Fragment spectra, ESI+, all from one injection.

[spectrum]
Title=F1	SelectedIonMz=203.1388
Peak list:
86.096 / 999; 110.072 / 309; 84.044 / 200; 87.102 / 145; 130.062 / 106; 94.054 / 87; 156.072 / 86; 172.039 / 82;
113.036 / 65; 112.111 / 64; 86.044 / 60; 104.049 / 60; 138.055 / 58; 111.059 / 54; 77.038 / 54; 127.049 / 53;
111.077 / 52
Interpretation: C9H19N2O3+; most likely C9H18N2O3 as [M+H]+. No structure assigned. Eluted at 0.4 min.
Ranked candidates for C9H18N2O3 [M+H]+: Leu-ala, CC(C)CC(N)C(=O)NC(C)C(=O)O (0.39) | Ala-Ile, CCC(C)C(NC(=O)C(C)N)C(=O)O (0.05) | something else (0.56)
Annotated peaks: m/z 112.111 C7H14N+ (C2H5NO3 lost) | m/z 104.049 C7H6N+ (C2H13NO3 lost) | m/z 86.096 C5H12N+ (C4H7NO3 lost) | m/z 84.044 C4H6NO+ (C5H13NO2 lost) | m/z 77.038 C6H5+ (C3H14N2O3 lost)

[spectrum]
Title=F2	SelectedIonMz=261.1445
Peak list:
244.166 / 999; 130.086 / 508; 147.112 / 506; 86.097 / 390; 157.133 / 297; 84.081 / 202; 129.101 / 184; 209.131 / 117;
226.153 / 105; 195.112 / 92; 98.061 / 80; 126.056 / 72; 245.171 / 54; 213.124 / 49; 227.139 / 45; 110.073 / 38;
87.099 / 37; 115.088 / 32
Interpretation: C11H21N2O5+; most likely C11H20N2O5 as [M+H]+. No structure assigned. Eluted at 0.4 min.
Annotated peaks: m/z 213.124 C10H17N2O3+ (CH4O2 lost) | m/z 195.112 C10H15N2O2+ (CH6O3 lost) | m/z 157.133 C8H17N2O+ (C3H4O4 lost) | m/z 147.112 C6H15N2O2+ (C5H6O3 lost) | m/z 130.086 C6H12NO2+ (C5H9NO3 lost) | m/z 129.101 C6H13N2O+ (C5H8O4 lost) | m/z 98.061 C5H8NO+ (C6H13NO4 lost) | m/z 86.097 C5H12N+ (C6H9NO5 lost) | m/z 84.081 C5H10N+ (C6H11NO5 lost)

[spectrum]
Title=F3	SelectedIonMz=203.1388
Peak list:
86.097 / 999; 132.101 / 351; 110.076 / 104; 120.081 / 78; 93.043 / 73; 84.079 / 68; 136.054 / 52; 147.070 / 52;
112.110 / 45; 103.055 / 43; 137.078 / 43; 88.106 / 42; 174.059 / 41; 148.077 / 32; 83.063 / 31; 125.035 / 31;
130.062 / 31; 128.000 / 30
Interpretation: C9H19N2O3+; most likely C9H18N2O3 as [M+H]+. No structure assigned. A better scan would help confirm this. Eluted at 0.6 min.
Ranked candidates for C9H18N2O3 [M+H]+: Ala-Leu, CC(C)CC(NC(=O)C(C)N)C(=O)O (0.23) | H-Beta-Ala-Leu-OH, CC(C)CC(NC(=O)CCN)C(=O)O (0.14) | Ala-Ile, CCC(C)C(NC(=O)C(C)N)C(=O)O (0.14) | something else (0.49)
Annotated peaks: m/z 132.101 C6H14NO2+ (C3H5NO lost) | m/z 120.081 C8H10N+ (CH9NO3 lost) | m/z 86.097 C5H12N+ (C4H7NO3 lost)

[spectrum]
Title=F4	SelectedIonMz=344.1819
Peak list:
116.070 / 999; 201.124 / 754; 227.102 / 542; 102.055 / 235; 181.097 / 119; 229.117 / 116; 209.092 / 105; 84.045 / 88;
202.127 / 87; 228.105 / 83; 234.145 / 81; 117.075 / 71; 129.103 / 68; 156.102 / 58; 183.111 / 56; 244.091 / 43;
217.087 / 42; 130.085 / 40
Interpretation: Tentatively Glu-Val-Pro, CC(C)C(NC(=O)C(N)CCC(=O)O)C(=O)N1CCCC1C(=O)O or a related isomer (C15H25N3O6, [M+H]+). Eluted at 0.6 min.
Ranked candidates for C15H25N3O6 [M+H]+: Glu-Val-Pro, CC(C)C(NC(=O)C(N)CCC(=O)O)C(=O)N1CCCC1C(=O)O (0.54) | something else (0.46)
Annotated peaks: m/z 244.091 C9H14N3O5+ (C6H12O lost) | m/z 229.117 C10H17N2O4+ (C5H9NO2 lost) | m/z 227.102 C10H15N2O4+ (C5H11NO2 lost) | m/z 209.092 C10H13N2O3+ (C5H13NO3 lost) | m/z 201.124 C9H17N2O3+ (C6H9NO3 lost) | m/z 183.111 C9H15N2O2+ (C6H11NO4 lost) | m/z 181.097 C9H13N2O2+ (C6H13NO4 lost) | m/z 156.102 C8H14NO2+ (C7H12N2O4 lost) | m/z 130.085 C6H12NO2+ | m/z 129.103 C6H13N2O+ | m/z 116.070 C5H10NO2+ | m/z 102.055 C4H8NO2+ | m/z 84.045 C4H6NO+

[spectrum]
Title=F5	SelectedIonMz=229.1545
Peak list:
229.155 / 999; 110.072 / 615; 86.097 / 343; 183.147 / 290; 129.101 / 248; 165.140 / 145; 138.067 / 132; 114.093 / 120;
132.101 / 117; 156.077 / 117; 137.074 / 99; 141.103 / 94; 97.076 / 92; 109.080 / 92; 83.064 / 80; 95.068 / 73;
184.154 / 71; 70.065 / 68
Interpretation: Best ion formula, uncertain: C11H21N2O3+. Eluted at 0.6 min.
Annotated peaks: m/z 229.155 C11H21N2O3+ (precursor) | m/z 183.147 C10H19N2O+ (CH2O2 lost) | m/z 141.103 C7H13N2O+ (C4H8O2 lost) | m/z 132.101 C6H14NO2+ (C5H7NO lost) | m/z 129.101 C6H13N2O+ (C5H8O2 lost) | m/z 97.076 C5H9N2+ (C6H12O3 lost) | m/z 86.097 C5H12N+ (C6H9NO3 lost) | m/z 70.065 C4H8N+ (C7H13NO3 lost)

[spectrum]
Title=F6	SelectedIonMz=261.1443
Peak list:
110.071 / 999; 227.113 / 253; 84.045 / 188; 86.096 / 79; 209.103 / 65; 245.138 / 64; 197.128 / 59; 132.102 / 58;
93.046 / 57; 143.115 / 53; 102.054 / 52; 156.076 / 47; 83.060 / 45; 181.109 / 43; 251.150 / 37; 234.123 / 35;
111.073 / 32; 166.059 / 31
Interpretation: C11H21N2O5+; most likely C11H20N2O5 as [M+H]+. No structure assigned. A better scan would help confirm this. Eluted at 0.7 min.
Ranked candidates for C11H20N2O5 [M+H]+: Glu-Leu, CC(C)CC(NC(=O)C(N)CCC(=O)O)C(=O)O (0.35) | glutamylisoleucine, CCC(C)C(NC(=O)C(N)CCC(=O)O)C(=O)O (0.10) | something else (0.55)
Annotated peaks: m/z 197.128 C10H17N2O2+ (CH2O2 + H2O lost) | m/z 132.102 C6H14NO2+ (C5H7NO3 lost) | m/z 102.054 C4H8NO2+ (C7H13NO3 lost) | m/z 86.096 C5H12N+ (C6H9NO5 lost) | m/z 84.045 C4H6NO+ (C7H15NO4 lost) | m/z 83.060 C4H7N2+ (C7H14O5 lost)

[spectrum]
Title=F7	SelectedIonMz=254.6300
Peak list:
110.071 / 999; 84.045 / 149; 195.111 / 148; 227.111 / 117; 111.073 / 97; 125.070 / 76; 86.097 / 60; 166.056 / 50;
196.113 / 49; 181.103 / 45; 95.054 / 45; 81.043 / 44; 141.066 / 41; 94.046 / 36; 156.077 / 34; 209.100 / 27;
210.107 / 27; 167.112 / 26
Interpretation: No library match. No formula scored well. Eluted at 0.7 min.

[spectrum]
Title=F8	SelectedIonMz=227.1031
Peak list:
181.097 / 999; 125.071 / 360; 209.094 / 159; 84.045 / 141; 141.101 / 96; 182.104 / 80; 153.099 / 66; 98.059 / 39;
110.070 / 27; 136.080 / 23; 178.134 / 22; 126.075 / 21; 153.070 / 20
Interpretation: Tentatively Cyclo(Pro-Glu), O=C(O)CCC1NC(=O)C2CCCN2C1=O or a related isomer (C10H14N2O4, [M+H]+). Eluted at 0.7 min.
Ranked candidates for C10H14N2O4 [M+H]+: Cyclo(Pro-Glu), O=C(O)CCC1NC(=O)C2CCCN2C1=O (0.53) | CC(C(=O)O)N1CC(=O)N2CCCC2C1=O (0.04) | something else (0.43)
Annotated peaks: m/z 181.097 C9H13N2O2+ (CH2O2 lost) | m/z 141.101 C7H13N2O+ (C3H2O3 lost) | m/z 125.071 C6H9N2O+ (C4H6O3 lost) | m/z 84.045 C4H6NO+ (C6H9NO3 lost)

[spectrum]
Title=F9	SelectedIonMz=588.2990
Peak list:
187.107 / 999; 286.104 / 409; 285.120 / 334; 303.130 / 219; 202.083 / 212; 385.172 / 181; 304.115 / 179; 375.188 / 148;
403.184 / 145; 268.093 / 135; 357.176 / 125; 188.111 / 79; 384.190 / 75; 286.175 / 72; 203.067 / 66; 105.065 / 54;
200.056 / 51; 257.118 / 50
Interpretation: Best ion formula, uncertain: C24H42N7O10+. Eluted at 0.9 min.
Annotated peaks: m/z 403.184 C21H27N2O6+ (C3H15N5O4 lost) | m/z 384.190 C21H26N3O4+ | m/z 187.107 C8H15N2O3+ | m/z 105.065 C3H9N2O2+

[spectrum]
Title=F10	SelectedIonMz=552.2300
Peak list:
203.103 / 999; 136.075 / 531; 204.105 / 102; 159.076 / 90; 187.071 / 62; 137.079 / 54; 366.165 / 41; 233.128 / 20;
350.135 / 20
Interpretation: Tentatively CC(NC(=O)C(N)CC(=O)O)C(=O)NC(Cc1ccc(O)cc1)C(=O)N1CCCC1C(=O)NC(CO)C(=O)O or a related isomer (C24H33N5O10, [M+H]+). Eluted at 1.1 min.
Ranked candidates for C24H33N5O10 [M+H]+: CC(NC(=O)C(N)CC(=O)O)C(=O)NC(Cc1ccc(O)cc1)C(=O)N1CCCC1C(=O)NC(CO)C(=O)O (0.55) | something else (0.45)
Annotated peaks: m/z 203.103 C8H15N2O4+ | m/z 187.071 C7H11N2O4+ | m/z 159.076 C6H11N2O3+ | m/z 136.075 C8H10NO+

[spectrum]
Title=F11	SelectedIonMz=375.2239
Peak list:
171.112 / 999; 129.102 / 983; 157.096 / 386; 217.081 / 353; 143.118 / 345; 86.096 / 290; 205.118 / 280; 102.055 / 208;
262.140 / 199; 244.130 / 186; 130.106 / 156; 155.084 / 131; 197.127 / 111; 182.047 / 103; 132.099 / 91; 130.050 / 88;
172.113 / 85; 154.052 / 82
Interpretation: C16H31N4O6+; most likely C16H30N4O6 as [M+H]+. No structure assigned. Eluted at 1.1 min.
Annotated peaks: m/z 262.140 C10H20N3O5+ (C6H11NO lost) | m/z 217.081 C8H13N2O5+ (C8H18N2O lost) | m/z 205.118 C8H17N2O4+ (C8H14N2O2 lost) | m/z 197.127 C10H17N2O2+ (C6H14N2O4 lost) | m/z 171.112 C8H15N2O2+ | m/z 157.096 C7H13N2O2+ | m/z 155.084 C12H11+ | m/z 143.118 C7H15N2O+ | m/z 130.050 C5H8NO3+ | m/z 129.102 C6H13N2O+ | m/z 102.055 C4H8NO2+ | m/z 86.096 C5H12N+

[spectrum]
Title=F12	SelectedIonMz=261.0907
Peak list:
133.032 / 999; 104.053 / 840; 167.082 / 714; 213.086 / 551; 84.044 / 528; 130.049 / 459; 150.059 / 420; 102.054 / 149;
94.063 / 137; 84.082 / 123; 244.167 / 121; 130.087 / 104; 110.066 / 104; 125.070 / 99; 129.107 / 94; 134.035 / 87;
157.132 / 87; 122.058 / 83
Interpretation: C10H17N2O4S+; most likely C10H16N2O4S as [M+H]+. No structure assigned. Eluted at 1.2 min.
Ranked candidates for C10H16N2O4S [M+H]+: PyroGlu-Met, CSCCC(NC(=O)C1CCC(=O)N1)C(=O)O (0.37) | something else (0.63)
Annotated peaks: m/z 213.086 C9H13N2O4+ (CH4S lost) | m/z 157.132 C8H17N2O+ (C2O3S lost) | m/z 150.059 C5H12NO2S+ (C5H5NO2 lost) | m/z 133.032 C5H9O2S+ (C5H8N2O2 lost) | m/z 130.087 C6H12NO2+ (C4H5NO2S lost) | m/z 130.049 C5H8NO3+ (C5H9NOS lost) | m/z 125.070 C6H9N2O+ (C4H8O3S lost) | m/z 122.058 C7H8NO+ (C3H9NO3S lost) | m/z 104.053 C4H10NS+ (C6H7NO4 lost) | m/z 102.054 C4H8NO2+ (C6H9NO2S lost) | m/z 84.044 C4H6NO+ (C6H11NO3S lost)

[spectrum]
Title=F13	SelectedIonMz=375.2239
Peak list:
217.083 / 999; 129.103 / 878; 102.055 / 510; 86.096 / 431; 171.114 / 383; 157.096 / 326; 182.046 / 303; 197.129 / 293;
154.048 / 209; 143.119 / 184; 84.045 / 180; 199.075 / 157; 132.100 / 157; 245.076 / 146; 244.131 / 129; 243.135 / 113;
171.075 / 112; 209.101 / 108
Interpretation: C16H31N4O6+; most likely C16H30N4O6 as [M+H]+. No structure assigned. Eluted at 1.2 min.
Annotated peaks: m/z 245.076 C9H13N2O6+ (C7H18N2 lost) | m/z 217.083 C13H13O3+ (C3H18N4O3 lost) | m/z 209.101 C8H17O6+ (C8H14N4 lost) | m/z 199.075 C13H11O2+ (C3H20N4O4 lost) | m/z 197.129 C10H17N2O2+ (C6H14N2O4 lost) | m/z 171.075 C7H11N2O3+ | m/z 157.096 C7H13N2O2+ | m/z 143.119 C7H15N2O+ | m/z 132.100 C6H14NO2+ | m/z 129.103 C6H13N2O+ | m/z 102.055 C4H8NO2+ | m/z 86.096 C5H12N+ | m/z 84.045 C4H6NO+

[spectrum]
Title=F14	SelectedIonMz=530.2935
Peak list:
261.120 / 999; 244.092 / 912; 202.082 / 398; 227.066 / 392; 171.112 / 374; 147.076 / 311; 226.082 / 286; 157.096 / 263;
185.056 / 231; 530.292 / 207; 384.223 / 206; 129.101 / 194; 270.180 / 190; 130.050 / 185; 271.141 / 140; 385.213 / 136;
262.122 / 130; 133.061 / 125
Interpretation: Tentatively CCC(C)C(N)C(=O)NCC(=O)NC(C(=O)NC(CC(N)=O)C(=O)NC(CCC(N)=O)C(=O)O)C(C)C or a related isomer (C22H39N7O8, [M+H]+). Likely class: Polypeptides. Eluted at 1.2 min.
Ranked candidates for C22H39N7O8 [M+H]+: CCC(C)C(N)C(=O)NCC(=O)NC(C(=O)NC(CC(N)=O)C(=O)NC(CCC(N)=O)C(=O)O)C(C)C (0.14) | CC(C)CC(N)C(=O)NCC(=O)NC(C(=O)NC(CC(N)=O)C(=O)NC(CCC(N)=O)C(=O)O)C(C)C (in silico) (0.03) | something else (0.83)
Annotated peaks: m/z 530.292 C22H40N7O8+ (precursor) | m/z 384.223 C17H30N5O5+ (C5H10N2O3 lost) | m/z 270.180 C13H24N3O3+ | m/z 171.112 C8H15N2O2+ | m/z 157.096 C7H13N2O2+ | m/z 147.076 C5H11N2O3+ | m/z 133.061 C4H9N2O3+ | m/z 130.050 C5H8NO3+ | m/z 129.101 C6H13N2O+

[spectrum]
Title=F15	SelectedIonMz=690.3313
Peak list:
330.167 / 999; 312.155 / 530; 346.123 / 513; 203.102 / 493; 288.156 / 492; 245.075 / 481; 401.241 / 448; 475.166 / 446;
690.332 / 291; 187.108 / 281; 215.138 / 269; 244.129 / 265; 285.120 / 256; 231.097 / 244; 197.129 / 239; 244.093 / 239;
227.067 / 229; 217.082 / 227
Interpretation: C28H48N7O13+; most likely C28H47N7O13 as [M+H]+. No structure assigned. Eluted at 1.2 min.
Annotated peaks: m/z 690.332 C28H48N7O13+ (precursor) | m/z 475.166 C18H27N4O11+ | m/z 401.241 C23H33N2O4+ | m/z 215.138 C10H19N2O3+ | m/z 197.129 C10H17N2O2+ | m/z 187.108 C8H15N2O3+

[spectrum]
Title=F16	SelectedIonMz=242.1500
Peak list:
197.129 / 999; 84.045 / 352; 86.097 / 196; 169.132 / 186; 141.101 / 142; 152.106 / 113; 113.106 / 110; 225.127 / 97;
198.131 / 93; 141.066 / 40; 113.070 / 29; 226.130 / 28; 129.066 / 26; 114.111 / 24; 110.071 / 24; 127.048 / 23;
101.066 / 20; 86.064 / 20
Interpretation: Tentatively CC(C)CC1NC(=O)C(CCC(N)=O)NC1=O or a related isomer (C11H19N3O3, [M+H]+). Eluted at 1.3 min.
Ranked candidates for C11H19N3O3 [M+H]+: CC(C)CC1NC(=O)C(CCC(N)=O)NC1=O (0.50) | 3-(5-butan-2-yl-3,6-dioxopiperazin-2-yl)propanamide, CCC(C)C1NC(=O)C(CCC(N)=O)NC1=O (in silico) (0.04) | something else (0.46)
Annotated peaks: m/z 197.129 C10H17N2O2+ (CH3NO lost) | m/z 169.132 C9H17N2O+ (C2H3NO2 lost) | m/z 152.106 C9H14NO+ (C2H6N2O2 lost) | m/z 141.101 C7H13N2O+ (C4H7NO2 lost) | m/z 141.066 C6H9N2O2+ (C5H11NO lost) | m/z 113.106 C6H13N2+ (C5H7NO3 lost) | m/z 86.097 C5H12N+ (C6H8N2O3 lost) | m/z 84.045 C4H6NO+ (C7H14N2O2 lost)

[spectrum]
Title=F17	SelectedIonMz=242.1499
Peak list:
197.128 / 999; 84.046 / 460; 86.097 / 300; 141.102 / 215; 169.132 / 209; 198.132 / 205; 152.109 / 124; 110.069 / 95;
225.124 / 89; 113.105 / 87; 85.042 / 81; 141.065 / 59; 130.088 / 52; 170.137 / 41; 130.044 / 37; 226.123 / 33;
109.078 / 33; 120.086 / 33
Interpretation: C11H20N3O3+; most likely C11H19N3O3 as [M+H]+. No structure assigned. A better scan would help confirm this. Eluted at 1.3 min.
Ranked candidates for C11H19N3O3 [M+H]+: CC(C)CC1NC(=O)C(CCC(N)=O)NC1=O (0.30) | something else (0.70)
Annotated peaks: m/z 225.124 C11H17N2O3+ (NH3 lost) | m/z 197.128 C10H17N2O2+ (CH3NO lost) | m/z 169.132 C9H17N2O+ (C2H3NO2 lost) | m/z 141.102 C7H13N2O+ (C4H7NO2 lost) | m/z 141.065 C6H9N2O2+ (C5H11NO lost) | m/z 86.097 C5H12N+ (C6H8N2O3 lost)

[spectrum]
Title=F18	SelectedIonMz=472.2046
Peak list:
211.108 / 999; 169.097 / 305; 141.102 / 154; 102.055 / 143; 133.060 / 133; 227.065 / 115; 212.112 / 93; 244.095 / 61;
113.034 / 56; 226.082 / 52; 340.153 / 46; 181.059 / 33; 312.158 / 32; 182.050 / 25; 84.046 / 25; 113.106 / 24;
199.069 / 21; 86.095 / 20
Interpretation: Best ion formula, uncertain: C19H30N5O9+. Eluted at 1.3 min.
Annotated peaks: m/z 244.095 C14H14NO3+ | m/z 227.065 C9H11N2O5+ | m/z 211.108 C10H15N2O3+ | m/z 169.097 C8H13N2O2+ | m/z 141.102 C7H13N2O+ | m/z 133.060 C4H9N2O3+ | m/z 113.034 C4H5N2O2+ | m/z 102.055 C4H8NO2+

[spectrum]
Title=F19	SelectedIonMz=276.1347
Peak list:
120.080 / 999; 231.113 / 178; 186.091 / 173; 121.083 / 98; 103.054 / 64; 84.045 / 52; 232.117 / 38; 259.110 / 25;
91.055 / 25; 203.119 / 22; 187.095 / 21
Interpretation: Tentatively Cyclo(S-Phe-S-Gln), NC(=O)CCC1NC(=O)C(Cc2ccccc2)NC1=O or a related isomer (C14H17N3O3, [M+H]+). Likely class: Carboxylic acids and derivatives. Eluted at 1.4 min.
Ranked candidates for C14H17N3O3 [M+H]+: Cyclo(S-Phe-S-Gln), NC(=O)CCC1NC(=O)C(Cc2ccccc2)NC1=O (0.66) | something else (0.34)
Annotated peaks: m/z 231.113 C13H15N2O2+ (CH3NO lost) | m/z 186.091 C12H12NO+ (C2H6N2O2 lost) | m/z 120.080 C8H10N+ (C6H8N2O3 lost) | m/z 103.054 C8H7+ (C6H11N3O3 lost) | m/z 84.045 C4H6NO+ (C10H12N2O2 lost)

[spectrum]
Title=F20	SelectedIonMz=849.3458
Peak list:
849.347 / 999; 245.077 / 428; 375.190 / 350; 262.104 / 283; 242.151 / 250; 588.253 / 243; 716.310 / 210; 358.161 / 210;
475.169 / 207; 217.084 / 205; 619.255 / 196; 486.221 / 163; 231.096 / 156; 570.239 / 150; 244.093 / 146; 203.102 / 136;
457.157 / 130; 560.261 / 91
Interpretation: Best ion formula, uncertain: C33H53N8O18+. Eluted at 1.4 min.
Annotated peaks: m/z 849.347 C33H53N8O18+ (precursor) | m/z 217.084 C13H13O3+

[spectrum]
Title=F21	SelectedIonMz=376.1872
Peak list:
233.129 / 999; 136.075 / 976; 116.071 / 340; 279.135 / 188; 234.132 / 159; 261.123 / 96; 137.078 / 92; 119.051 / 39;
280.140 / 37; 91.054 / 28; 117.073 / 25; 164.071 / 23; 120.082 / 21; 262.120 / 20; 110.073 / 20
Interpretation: Tentatively Pro-Tyr-Pro, O=C(NC(Cc1ccc(O)cc1)C(=O)N1CCCC1C(=O)O)C1CCCN1 or a related isomer (C19H25N3O5, [M+H]+). Eluted at 1.4 min.
Ranked candidates for C19H25N3O5 [M+H]+: Pro-Tyr-Pro, O=C(NC(Cc1ccc(O)cc1)C(=O)N1CCCC1C(=O)O)C1CCCN1 (0.64) | Tyr-Pro-Pro, NC(Cc1ccc(O)cc1)C(=O)N1CCCC1C(=O)N1CCCC1C(=O)O (0.08) | something else (0.28)
Annotated peaks: m/z 261.123 C14H17N2O3+ (C5H9NO2 lost) | m/z 233.129 C13H17N2O2+ (C6H9NO3 lost) | m/z 136.075 C8H10NO+ | m/z 116.071 C5H10NO2+

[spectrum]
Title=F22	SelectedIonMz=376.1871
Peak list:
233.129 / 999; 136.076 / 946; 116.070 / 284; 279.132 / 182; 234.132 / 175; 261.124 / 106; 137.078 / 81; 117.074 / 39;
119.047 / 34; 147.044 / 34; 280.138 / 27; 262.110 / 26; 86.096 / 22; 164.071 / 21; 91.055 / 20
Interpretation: Tentatively Pro-Tyr-Pro, O=C(NC(Cc1ccc(O)cc1)C(=O)N1CCCC1C(=O)O)C1CCCN1 or a related isomer (C19H25N3O5, [M+H]+). Eluted at 1.5 min.
Ranked candidates for C19H25N3O5 [M+H]+: Pro-Tyr-Pro, O=C(NC(Cc1ccc(O)cc1)C(=O)N1CCCC1C(=O)O)C1CCCN1 (0.64) | Tyr-Pro-Pro, NC(Cc1ccc(O)cc1)C(=O)N1CCCC1C(=O)N1CCCC1C(=O)O (0.08) | something else (0.28)
Annotated peaks: m/z 279.132 C14H19N2O4+ (C5H7NO lost) | m/z 261.124 C14H17N2O3+ (C5H9NO2 lost) | m/z 233.129 C13H17N2O2+ (C6H9NO3 lost) | m/z 136.076 C8H10NO+ | m/z 116.070 C5H10NO2+

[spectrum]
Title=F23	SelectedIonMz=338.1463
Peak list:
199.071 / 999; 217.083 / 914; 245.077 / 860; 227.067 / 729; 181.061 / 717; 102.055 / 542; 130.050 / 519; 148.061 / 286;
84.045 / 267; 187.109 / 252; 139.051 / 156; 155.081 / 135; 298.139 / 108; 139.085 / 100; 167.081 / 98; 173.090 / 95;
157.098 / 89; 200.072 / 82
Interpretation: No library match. No formula scored well. By mass alone: 102.055 C4H8NO2+. Eluted at 1.5 min.

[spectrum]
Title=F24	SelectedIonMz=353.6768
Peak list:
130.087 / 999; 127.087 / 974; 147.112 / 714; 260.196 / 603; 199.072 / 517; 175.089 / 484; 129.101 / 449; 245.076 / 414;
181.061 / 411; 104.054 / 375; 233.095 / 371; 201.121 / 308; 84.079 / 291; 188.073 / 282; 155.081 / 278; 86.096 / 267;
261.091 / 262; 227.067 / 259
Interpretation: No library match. No formula scored well. By mass alone: 130.087 C6H12NO2+, 86.096 C5H12N+, 84.079 C5H10N+. Often a marker: 86.096 (leucine or isoleucine immonium), 84.079 (lysine or pipecolate immonium); isomers are possible. Eluted at 1.5 min.

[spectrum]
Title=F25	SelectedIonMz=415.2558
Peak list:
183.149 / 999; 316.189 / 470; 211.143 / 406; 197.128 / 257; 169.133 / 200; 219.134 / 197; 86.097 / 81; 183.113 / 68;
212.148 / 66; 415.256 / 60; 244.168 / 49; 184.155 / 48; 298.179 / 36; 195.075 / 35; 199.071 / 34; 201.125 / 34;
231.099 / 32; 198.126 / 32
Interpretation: C19H35N4O6+; most likely C19H34N4O6 as [M+H]+. No structure assigned. Eluted at 1.5 min.
Annotated peaks: m/z 415.256 C19H35N4O6+ (precursor) | m/z 244.168 C16H22NO+ (C3H13N3O5 lost) | m/z 219.134 C9H19N2O4+ (C10H16N2O2 lost) | m/z 211.143 C11H19N2O2+ | m/z 197.128 C10H17N2O2+ | m/z 183.149 C10H19N2O+ | m/z 183.113 C9H15N2O2+ | m/z 169.133 C9H17N2O+ | m/z 86.097 C5H12N+

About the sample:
Species: Staphylococcus aureus
Mass spectrometer: impact
Study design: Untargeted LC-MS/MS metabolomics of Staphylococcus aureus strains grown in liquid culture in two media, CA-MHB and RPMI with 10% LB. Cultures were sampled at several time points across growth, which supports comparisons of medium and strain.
Sample metadata: strain: TCH1516; time: 1.5 h; medium: CA-MHB; method: positive polarity, MS2
Study: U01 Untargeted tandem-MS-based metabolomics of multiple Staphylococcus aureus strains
